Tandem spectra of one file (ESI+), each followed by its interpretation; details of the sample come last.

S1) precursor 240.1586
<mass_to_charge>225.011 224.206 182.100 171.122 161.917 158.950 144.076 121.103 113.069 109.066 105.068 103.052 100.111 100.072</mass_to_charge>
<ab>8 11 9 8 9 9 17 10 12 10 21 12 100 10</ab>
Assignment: Tentative formulas, best first: C13H22NO3+, score 0.52. Under C13H22NO3+: fragment formulas: 105.068 C8H9+, 103.052 C8H7+, 100.111 C6H14N+. Eluted at 9.8 min.

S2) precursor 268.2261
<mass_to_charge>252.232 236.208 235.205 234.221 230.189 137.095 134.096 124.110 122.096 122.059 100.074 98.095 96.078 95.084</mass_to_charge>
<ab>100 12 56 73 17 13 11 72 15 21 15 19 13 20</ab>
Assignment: Composition C16H30NO2+; not identified further. Eluted at 9.8 min.

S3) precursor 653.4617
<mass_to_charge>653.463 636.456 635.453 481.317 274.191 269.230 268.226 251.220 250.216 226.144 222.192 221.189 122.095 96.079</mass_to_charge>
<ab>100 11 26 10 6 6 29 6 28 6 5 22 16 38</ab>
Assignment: Losses from the precursor: H2O to 635.453. Tentative formulas, best first: C43H61N2O3+, score 0.33; C38H61N4O5+, score 0.14. Eluted at 9.8 min.

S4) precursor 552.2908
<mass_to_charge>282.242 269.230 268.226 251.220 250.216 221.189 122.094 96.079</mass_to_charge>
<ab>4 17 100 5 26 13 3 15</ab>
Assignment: Tentative formulas, best first: C25H47NO10P+, score 0.12; C30H43NNaO7+, score 0.08. Eluted at 10.1 min.

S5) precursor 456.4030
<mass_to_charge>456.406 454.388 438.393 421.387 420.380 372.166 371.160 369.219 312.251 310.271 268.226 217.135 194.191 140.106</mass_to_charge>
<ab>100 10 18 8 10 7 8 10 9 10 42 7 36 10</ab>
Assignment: Losses from the precursor: H2O to 438.393, 2 H2O to 420.380. Eluted at 10.5 min.

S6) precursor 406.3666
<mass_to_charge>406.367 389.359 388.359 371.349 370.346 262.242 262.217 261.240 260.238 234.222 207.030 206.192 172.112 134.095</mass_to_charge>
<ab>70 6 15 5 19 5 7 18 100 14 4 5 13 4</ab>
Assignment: Ion formula probably C26H48NO2+. Confidence 0.72. Eluted at 10.8 min.
Peak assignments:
406.367 C26H48NO2+ precursor
370.346 C26H44N+
262.217 C17H28NO+
260.238 C18H30N+
172.112 C12H14N+
134.095 C9H12N+

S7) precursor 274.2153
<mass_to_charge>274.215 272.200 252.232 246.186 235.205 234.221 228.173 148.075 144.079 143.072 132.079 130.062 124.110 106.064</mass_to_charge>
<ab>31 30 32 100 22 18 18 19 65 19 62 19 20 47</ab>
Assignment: Ion formula probably C18H28NO+. Confidence 0.77. Eluted at 11.8 min.
Peak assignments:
274.215 C18H28NO+ precursor
246.186 C16H24NO+
235.205 C16H27O+
228.173 C16H22N+
148.075 C9H10NO+
144.079 C10H10N+
132.079 C9H10N+
130.062 C9H8N+
124.110 C8H14N+
106.064 C7H8N+

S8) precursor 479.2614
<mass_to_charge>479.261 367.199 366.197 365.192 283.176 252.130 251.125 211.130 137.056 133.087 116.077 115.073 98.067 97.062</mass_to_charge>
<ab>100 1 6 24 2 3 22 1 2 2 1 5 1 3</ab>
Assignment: Ion formula probably C24H40NaO8+. Another ion of the same compound would help confirm this. Confidence 0.80. Eluted at 12.1 min.
Peak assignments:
479.261 C24H40NaO8+ precursor
137.056 C6H10NaO2+
115.073 C6H11O2+

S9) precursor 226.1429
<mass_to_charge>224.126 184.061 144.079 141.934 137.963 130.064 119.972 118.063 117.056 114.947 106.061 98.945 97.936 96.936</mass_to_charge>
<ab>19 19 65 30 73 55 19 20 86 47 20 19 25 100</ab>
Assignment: Ion formula probably C12H20NO3+. Much of the strong signal is not assigned to this ion. Eluted at 13.2 min.

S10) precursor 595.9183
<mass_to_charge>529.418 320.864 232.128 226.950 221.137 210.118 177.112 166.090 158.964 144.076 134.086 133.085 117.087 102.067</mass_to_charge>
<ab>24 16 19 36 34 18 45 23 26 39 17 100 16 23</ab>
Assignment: Unassigned. Eluted at 14.4 min.

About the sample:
Organism or sample type: Xenorhabdus
Acquired on: impact
Study design: UPLC-HRMS screen of 30 entomopathogenic bacterial strains of the genera Xenorhabdus and Photorhabdus. Culture extracts of each strain were measured alongside blanks and medium controls to compare their metabolite profiles.
Preparation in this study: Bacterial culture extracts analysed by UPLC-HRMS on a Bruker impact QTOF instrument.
Dataset: Xenorhabdus Photorhabdus GoetheUni
